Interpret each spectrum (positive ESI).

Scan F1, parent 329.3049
309.9689 6
240.0959 9
222.0856 12
159.1159 6
133.1011 6 C10H13+ loss of C10H28O3
129.0182 7
123.1167 8 C9H15+
109.1012 23 C8H13+
98.9841 100
97.1012 20 C7H13+
95.0854 37 C7H11+
85.1010 23 C6H13+
83.0855 11 C6H11+
81.0699 26 C6H9+
71.0855 35 C5H11+
69.0699 14 C5H9+
67.0541 9 C5H7+
57.0699 44 C4H9+
Interpretation: Likely formula C20H40O3 ([M+H]+, ion C20H41O3+). Likely class: Fatty Acyls. Retention time: 19.9 min.
Chance of each structure for C20H40O3 [M+H]+: Glycol stearate, CCCCCCCCCCCCCCCCCC(=O)OCCO (0.23); 2-hydroxybutyl hexadecanoate, CCCCCCCCCCCCCCCC(=O)OCC(O)CC (0.04); other (0.73)

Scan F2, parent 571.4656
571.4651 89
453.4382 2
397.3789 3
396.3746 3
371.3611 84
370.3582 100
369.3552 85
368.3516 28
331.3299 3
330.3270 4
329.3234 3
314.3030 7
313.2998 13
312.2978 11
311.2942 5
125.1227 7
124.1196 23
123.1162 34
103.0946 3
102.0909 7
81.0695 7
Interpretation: Low-mass fragments fit 123.1162 C9H15+, 102.0909 C5H12NO+, 81.0695 C6H9+. No formula scored well. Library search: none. Retention time: 19.9 min.

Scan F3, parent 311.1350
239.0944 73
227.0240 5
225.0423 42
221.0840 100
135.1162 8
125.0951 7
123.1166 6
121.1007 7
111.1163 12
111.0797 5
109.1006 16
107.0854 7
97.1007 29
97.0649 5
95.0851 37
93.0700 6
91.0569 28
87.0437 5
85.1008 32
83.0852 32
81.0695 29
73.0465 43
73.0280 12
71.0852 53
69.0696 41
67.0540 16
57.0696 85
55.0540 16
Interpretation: Likely siloxane background ion. This scan alone may not settle the call. Retention time: 20.0 min.

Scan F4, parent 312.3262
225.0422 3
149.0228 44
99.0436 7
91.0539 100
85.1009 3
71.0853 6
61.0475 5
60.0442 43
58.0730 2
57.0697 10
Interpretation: Likely formula C20H41NO ([M+H]+, ion C20H42NO+). Retention time: 19.9 min.

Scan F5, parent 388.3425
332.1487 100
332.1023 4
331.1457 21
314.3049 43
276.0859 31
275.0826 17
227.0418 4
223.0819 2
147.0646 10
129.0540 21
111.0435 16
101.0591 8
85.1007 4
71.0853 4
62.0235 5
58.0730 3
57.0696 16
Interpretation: Low-mass fragments fit 129.0540 C6H9O3+, 111.0435 C6H7O2+, 101.0591 C5H9O2+, 57.0696 C4H9+. No formula scored well. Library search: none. Retention time: 20.0 min.

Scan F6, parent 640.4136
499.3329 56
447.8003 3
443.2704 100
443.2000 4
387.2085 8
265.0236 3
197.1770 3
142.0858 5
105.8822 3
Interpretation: Low-mass fragments fit 142.0858 C7H12NO2+. Tentative formulas, best first: C45H54NO2+ (score 0.12, explains 84%). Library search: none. Retention time: 20.0 min.

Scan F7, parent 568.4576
396.3731 4
395.3715 3
370.3578 100 C27H46+•
369.3549 83
368.3515 40 C23H46NO2+
330.3265 3
329.3235 3
313.3003 8
312.2973 11
311.2939 7 C20H39O2+
125.1231 2
124.1198 17
123.1163 31 C9H15+
102.0910 5
81.0696 5 C6H9+
Interpretation: Best ion formula, uncertain: C33H62NO6+. Retention time: 19.9 min.

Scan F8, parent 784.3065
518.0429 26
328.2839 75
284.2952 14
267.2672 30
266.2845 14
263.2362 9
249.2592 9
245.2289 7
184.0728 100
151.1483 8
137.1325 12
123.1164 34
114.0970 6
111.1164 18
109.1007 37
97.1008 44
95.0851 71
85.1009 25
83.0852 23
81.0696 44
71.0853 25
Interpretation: Low-mass fragments fit 137.1325 C10H17+, 123.1164 C9H15+, 111.1164 C8H15+, 109.1007 C8H13+, 97.1008 C7H13+, 95.0851 C7H11+, 85.1009 C6H13+, 83.0852 C6H11+, 81.0696 C6H9+, 71.0853 C5H11+. No formula scored well. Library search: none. Retention time: 20.0 min.

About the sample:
Source: Homo sapiens
Acquired on: Orbitrap Eclipse
Preparation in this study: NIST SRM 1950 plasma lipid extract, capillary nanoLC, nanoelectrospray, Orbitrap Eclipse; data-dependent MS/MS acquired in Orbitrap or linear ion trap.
Study design: Lipidomics of NIST SRM 1950 reference plasma was used to test a capillary LC/nanoelectrospray method on an Orbitrap Tribrid instrument. MS/MS acquisition in the Orbitrap analyzer was compared with acquisition in the quadrupole linear ion trap (QLT), each in triplicate.
Run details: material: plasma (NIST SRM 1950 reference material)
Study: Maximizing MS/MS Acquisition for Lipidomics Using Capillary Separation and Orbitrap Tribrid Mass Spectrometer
